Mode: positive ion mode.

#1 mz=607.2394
72.0812:10 204.0909:10 245.0800:10[C14H13O4+] 279.0388:13 301.1436:10[C18H21O4+] 319.1549:31[C18H23O5+] 331.1540:12[C19H23O5+] 333.1481:22[C22H21O3+] 343.1546:53[C20H23O5+] 351.1592:11[C22H23O4+] 361.1463:10 379.1546:100[C23H23O5+] 385.1648:10[C22H25O6+] 397.1681:18 409.1648:63[C24H25O6+] 427.1745:16[C24H27O7+] 547.2155:38[C28H35O11+ (loss of C2H4O2)] 607.2346:19[C30H39O13+ precursor]
Annotation?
Ion formula probably C30H39O13+. Confidence 0.81. RT = 1.6 min

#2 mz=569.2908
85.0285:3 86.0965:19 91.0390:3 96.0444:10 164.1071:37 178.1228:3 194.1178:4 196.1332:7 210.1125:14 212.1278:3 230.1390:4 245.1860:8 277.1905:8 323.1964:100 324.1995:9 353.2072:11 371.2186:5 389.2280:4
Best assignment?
Fragments with one fitting formula: 164.1071 C10H14NO+, 96.0444 C5H6NO+, 86.0965 C5H12N+. RT = 1.0 min

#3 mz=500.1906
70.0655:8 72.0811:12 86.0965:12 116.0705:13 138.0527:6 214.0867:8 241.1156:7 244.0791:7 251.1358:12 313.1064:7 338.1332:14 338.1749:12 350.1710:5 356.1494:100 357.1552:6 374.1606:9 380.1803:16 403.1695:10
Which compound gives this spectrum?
Fragments with one fitting formula: 116.0705 C5H10NO2+, 86.0965 C5H12N+, 72.0811 C4H10N+, 70.0655 C4H8N+. RT = 1.5 min

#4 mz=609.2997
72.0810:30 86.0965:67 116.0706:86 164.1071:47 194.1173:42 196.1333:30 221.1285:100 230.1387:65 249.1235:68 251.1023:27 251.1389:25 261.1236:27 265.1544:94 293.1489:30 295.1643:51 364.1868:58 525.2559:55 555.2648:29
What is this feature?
Fragments with one fitting formula: 164.1071 C10H14NO+, 116.0706 C5H10NO2+, 86.0965 C5H12N+, 72.0810 C4H10N+. RT = 1.1 min

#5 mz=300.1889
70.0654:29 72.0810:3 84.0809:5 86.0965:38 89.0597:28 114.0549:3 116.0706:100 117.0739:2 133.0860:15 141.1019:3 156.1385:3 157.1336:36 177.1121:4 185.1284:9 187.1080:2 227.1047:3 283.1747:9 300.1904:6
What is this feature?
Fragments with one fitting formula: 157.1336 C8H17N2O+, 116.0706 C5H10NO2+, 89.0597 C4H9O2+, 86.0965 C5H12N+, 70.0654 C4H8N+. RT = 1.0 min

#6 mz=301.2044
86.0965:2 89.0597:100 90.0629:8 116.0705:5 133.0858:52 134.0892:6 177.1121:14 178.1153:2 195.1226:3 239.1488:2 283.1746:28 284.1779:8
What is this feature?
[M+NH4]+ of C12H26O7, probably Hexaethylene glycol, OCCOCCOCCOCCOCCOCCO. Class: Organooxygen compounds. The selected precursor is its M+1 isotope peak. Confidence 0.79. RT = 1.2 min

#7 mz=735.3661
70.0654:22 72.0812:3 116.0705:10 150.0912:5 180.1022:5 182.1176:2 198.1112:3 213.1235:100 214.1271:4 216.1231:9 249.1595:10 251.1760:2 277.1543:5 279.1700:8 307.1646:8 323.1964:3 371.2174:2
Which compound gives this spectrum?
Fragments with one fitting formula: 116.0705 C5H10NO2+, 70.0654 C4H8N+. RT = 1.6 min

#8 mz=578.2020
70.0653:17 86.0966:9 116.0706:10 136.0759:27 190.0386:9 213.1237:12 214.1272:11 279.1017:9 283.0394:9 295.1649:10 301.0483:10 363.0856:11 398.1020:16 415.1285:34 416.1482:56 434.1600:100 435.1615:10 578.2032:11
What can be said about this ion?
Mass differences fit C6H10O5 to 416.1482. Fragments with one fitting formula: 136.0759 C8H10NO+, 116.0706 C5H10NO2+, 86.0966 C5H12N+, 70.0653 C4H8N+. RT = 1.4 min

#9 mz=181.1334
69.0702:3 80.0496:14[C5H6N+] 84.0809:10[C5H10N+ (loss of C5H7NO)] 86.0965:28[C5H12N+ (loss of C5H5NO)] 91.0542:3 108.0444:7[C6H6NO+ (loss of C4H11N)] 126.0439:2 136.1121:100[C9H14N+ (loss of CH3NO)] 137.1158:4 139.0515:7 153.1387:19[C9H17N2+ (loss of CO)] 161.0648:30 163.1229:3 164.1071:5[C10H14NO+ (loss of NH3)] 176.9806:5 181.1335:23[C10H17N2O+ precursor]
What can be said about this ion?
Ion C10H17N2O+, likely [M+H]+ of C10H16N2O; structure open. Confidence 0.79. RT = 1.3 min.
Possible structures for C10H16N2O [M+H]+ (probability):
  NCCCCCn1cccc1C=O (in silico) (19%)
  not listed (81%)

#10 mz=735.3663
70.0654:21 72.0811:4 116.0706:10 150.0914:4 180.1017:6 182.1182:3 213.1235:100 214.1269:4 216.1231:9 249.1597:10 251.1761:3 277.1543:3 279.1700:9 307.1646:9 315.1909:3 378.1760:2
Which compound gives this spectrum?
Fragments with one fitting formula: 116.0706 C5H10NO2+, 70.0654 C4H8N+. RT = 1.1 min

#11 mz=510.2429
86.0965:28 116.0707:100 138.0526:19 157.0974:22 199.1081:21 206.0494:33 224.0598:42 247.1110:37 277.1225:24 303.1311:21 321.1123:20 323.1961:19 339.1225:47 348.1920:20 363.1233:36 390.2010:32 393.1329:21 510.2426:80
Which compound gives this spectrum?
Mass differences fit C6H10O5 to 348.1920. Fragments with one fitting formula: 157.0974 C7H13N2O2+, 116.0707 C5H10NO2+, 86.0965 C5H12N+. RT = 1.3 min

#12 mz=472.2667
72.0810:22[C4H10N+] 86.0965:39[C5H12N+] 116.0706:69[C5H10NO2+] 120.0808:36[C8H10N+] 150.0914:26[C9H12NO+] 164.1070:29[C10H14NO+] 185.1649:21[C10H21N2O+] 198.1123:51[C10H16NO3+] 212.1279:28[C11H18NO3+] 216.1232:64[C10H18NO4+] 230.1387:71[C11H20NO4+] 263.1751:100[C15H23N2O2+] 291.1699:70[C16H23N2O3+] 293.1848:21[C16H25N2O3+] 311.1958:60[C16H27N2O4+] 321.1805:22[C17H25N2O4+] 329.2069:34[C16H29N2O5+] 406.2339:22[C21H32N3O5+ (loss of CH6O3)]
What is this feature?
Ion formula probably C22H38N3O8+. Another ion of the same compound would help confirm this. Confidence 0.56. RT = 1.5 min

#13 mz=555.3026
70.0654:32[C4H8N+] 72.0810:3 116.0706:16[C5H10NO2+] 150.0914:4 180.1019:6[C10H14NO2+] 198.1124:6[C10H16NO3+] 213.1234:100[C10H17N2O3+] 214.1264:4 216.1232:15[C10H18NO4+] 249.1598:5[C14H21N2O2+] 277.1541:3 279.1699:8[C15H23N2O3+] 297.1799:5[C15H25N2O4+] 307.1648:6[C16H23N2O4+] 309.1801:2 315.1911:4[C15H27N2O5+] 325.1758:2 343.1872:2
Annotation?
Ion formula probably C26H43N4O9+. Confidence 0.69. RT = 1.2 min

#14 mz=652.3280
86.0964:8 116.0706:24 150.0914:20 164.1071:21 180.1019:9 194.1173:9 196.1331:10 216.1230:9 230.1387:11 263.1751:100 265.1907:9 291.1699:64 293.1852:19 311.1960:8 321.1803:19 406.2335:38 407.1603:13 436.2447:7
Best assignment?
Fragments with one fitting formula: 164.1071 C10H14NO+, 150.0914 C9H12NO+, 116.0706 C5H10NO2+, 86.0964 C5H12N+. RT = 1.3 min

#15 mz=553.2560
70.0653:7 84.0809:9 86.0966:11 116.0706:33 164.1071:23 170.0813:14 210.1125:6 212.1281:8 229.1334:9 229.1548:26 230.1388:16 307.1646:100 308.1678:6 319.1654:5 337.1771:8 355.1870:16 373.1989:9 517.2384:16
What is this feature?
Fragments with one fitting formula: 170.0813 C8H12NO3+, 164.1071 C10H14NO+, 116.0706 C5H10NO2+, 86.0966 C5H12N+, 84.0809 C5H10N+, 70.0653 C4H8N+. RT = 1.1 min

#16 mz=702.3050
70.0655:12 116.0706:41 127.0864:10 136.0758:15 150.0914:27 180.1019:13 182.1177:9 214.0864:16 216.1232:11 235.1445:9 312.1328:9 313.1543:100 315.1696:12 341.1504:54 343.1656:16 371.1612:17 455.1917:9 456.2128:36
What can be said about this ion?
Fragments with one fitting formula: 150.0914 C9H12NO+, 136.0758 C8H10NO+, 127.0864 C6H11N2O+, 116.0706 C5H10NO2+, 70.0655 C4H8N+. RT = 1.0 min

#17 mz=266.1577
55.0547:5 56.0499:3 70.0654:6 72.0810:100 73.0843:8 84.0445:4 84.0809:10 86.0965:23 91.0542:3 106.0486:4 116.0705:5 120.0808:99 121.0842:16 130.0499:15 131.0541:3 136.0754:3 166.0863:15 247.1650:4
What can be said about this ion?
Tentatively Valylphenylalanine, CC(C)C(N)C(=O)NC(Cc1ccccc1)C(=O)O or a related isomer (C14H20N2O3, [M+H]+). Class: Carboxylic acids and derivatives. The selected precursor is its M+1 isotope peak. Confidence 0.68. RT = 1.3 min

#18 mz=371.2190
70.0654:22[C4H8N+] 72.0810:20[C4H10N+] 86.0965:41[C5H12N+] 89.0597:54[C4H9O2+] 96.0444:44[C5H6NO+] 116.0706:18[C5H10NO2+] 133.0859:30 164.1071:100[C10H14NO+] 168.1020:23[C9H14NO2+] 194.1175:29[C11H16NO2+] 196.1331:70[C11H18NO2+] 200.1280:16[C10H18NO3+] 210.1124:27[C11H16NO3+] 212.1281:59[C11H18NO3+] 277.1906:15[C16H25N2O2+ (loss of C2H6O4)] 323.1963:98[C17H27N2O4+ (loss of CH4O2)] 353.2074:35[C18H29N2O5+ (loss of H2O)] 371.2177:39[C18H31N2O6+ precursor]
What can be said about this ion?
Ion formula probably C18H31N2O6+. Confidence 0.77. RT = 1.2 min

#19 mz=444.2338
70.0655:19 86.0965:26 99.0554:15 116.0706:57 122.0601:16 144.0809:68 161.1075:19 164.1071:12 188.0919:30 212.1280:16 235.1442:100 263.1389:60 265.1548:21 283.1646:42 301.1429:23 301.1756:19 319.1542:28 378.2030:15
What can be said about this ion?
Formula candidates: C20H34N3O8+, score 0.54. If right, neutral C20H33N3O8, [M+H]+. Assuming C20H34N3O8+: fragments: 378.2030 C19H28N3O5+, 319.1542 C18H23O5+, 301.1756 C14H25N2O5+, 301.1429 C18H21O4+, 283.1646 C14H23N2O4+, 265.1548 C14H21N2O3+, 263.1389 C14H19N2O3+, 235.1442 C13H19N2O2+, 212.1280 C11H18NO3+, 188.0919 C8H14NO4+, 164.1071 C10H14NO+, 161.1075 C10H13N2+, 144.0809 C10H10N+, 122.0601 C7H8NO+, 116.0706 C5H10NO2+, 99.0554 C4H7N2O+, 86.0965 C5H12N+, 70.0655 C4H8N+. RT = 1.3 min

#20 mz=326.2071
70.0654:87[C4H8N+] 84.0809:5[C5H10N+] 85.0285:7[C4H5O2+] 86.0965:33[C5H12N+] 89.0597:12 98.0601:7[C5H8NO+] 116.0706:25[C5H10NO2+] 126.0549:12[C6H8NO2+] 133.0859:6 175.1230:7[C11H15N2+] 183.1492:26[C10H19N2O+] 211.1441:30[C11H19N2O2+] 213.1234:100[C10H17N2O3+] 214.1270:5 285.0755:13 303.0858:27 308.1599:12 326.2070:12[C16H28N3O4+ precursor]
Best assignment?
Tentatively Ile-Pro-Pro, CCC(C)C(N)C(=O)N1CCCC1C(=O)N1CCCC1C(=O)O or a related isomer (C16H27N3O4, [M+H]+). Class: Polypeptides. Confidence 0.54. RT = 1.1 min.
Possible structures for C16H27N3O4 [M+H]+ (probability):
  Ile-Pro-Pro, CCC(C)C(N)C(=O)N1CCCC1C(=O)N1CCCC1C(=O)O (54%)
  Leu-Pro-Pro, CC(C)CC(N)C(=O)N1CCCC1C(=O)N1CCCC1C(=O)O (13%)
  not listed (33%)

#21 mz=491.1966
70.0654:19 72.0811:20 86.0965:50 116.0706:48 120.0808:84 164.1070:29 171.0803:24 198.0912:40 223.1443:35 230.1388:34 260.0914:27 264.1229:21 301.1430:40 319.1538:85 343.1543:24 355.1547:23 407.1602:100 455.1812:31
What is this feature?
Fragments with one fitting formula: 164.1070 C10H14NO+, 120.0808 C8H10N+, 116.0706 C5H10NO2+, 86.0965 C5H12N+, 72.0811 C4H10N+, 70.0654 C4H8N+. RT = 1.3 min

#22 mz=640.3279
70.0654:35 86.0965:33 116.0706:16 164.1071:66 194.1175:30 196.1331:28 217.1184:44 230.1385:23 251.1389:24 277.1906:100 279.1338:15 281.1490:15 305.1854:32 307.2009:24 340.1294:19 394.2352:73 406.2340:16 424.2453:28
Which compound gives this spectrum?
Fragments with one fitting formula: 164.1071 C10H14NO+, 116.0706 C5H10NO2+, 86.0965 C5H12N+, 70.0654 C4H8N+. RT = 1.0 min

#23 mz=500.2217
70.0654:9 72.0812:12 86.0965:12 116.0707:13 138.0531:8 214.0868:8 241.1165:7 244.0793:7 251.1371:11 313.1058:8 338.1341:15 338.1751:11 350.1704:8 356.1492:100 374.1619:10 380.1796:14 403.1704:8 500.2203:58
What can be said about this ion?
Ion formula probably C20H35N3NaO10+. RT = 1.5 min

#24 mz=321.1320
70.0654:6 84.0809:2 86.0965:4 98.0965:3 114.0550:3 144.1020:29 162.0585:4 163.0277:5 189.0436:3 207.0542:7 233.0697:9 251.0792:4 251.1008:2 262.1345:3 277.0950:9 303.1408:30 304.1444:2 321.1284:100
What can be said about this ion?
Fragments with one fitting formula: 144.1020 C7H14NO2+, 114.0550 C5H8NO2+, 98.0965 C6H12N+, 86.0965 C5H12N+, 84.0809 C5H10N+, 70.0654 C4H8N+. RT = 1.3 min

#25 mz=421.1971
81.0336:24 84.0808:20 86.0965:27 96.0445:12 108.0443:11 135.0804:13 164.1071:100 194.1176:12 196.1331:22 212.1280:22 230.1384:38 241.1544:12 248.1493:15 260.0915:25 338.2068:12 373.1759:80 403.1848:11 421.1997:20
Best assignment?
Formula candidates: C21H29N2O7+, score 0.86. If right, neutral C21H28N2O7, [M+H]+. Assuming C21H29N2O7+: fragment formulas: 403.1848 C21H27N2O6+, 373.1759 C20H25N2O5+, 260.0915 C14H14NO4+, 248.1493 C11H22NO5+, 241.1544 C12H21N2O3+, 230.1384 C11H20NO4+, 212.1280 C11H18NO3+, 196.1331 C11H18NO2+, 194.1176 C11H16NO2+, 164.1071 C10H14NO+, 135.0804 C9H11O+, 108.0443 C6H6NO+, 96.0445 C5H6NO+, 86.0965 C5H12N+, 84.0808 C5H10N+, 81.0336 C5H5O+. RT = 1.0 min

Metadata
Species: Homo sapiens
Instrument: Q Exactive
Study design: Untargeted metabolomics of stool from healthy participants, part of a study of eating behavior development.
Run details: extract: ethanol-water (9:1); material: stool; method: C18 RP-UHPLC, Q Exactive, positive mode; clinical group: healthy
Data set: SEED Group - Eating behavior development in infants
Tags: Metabolomics
MassIVE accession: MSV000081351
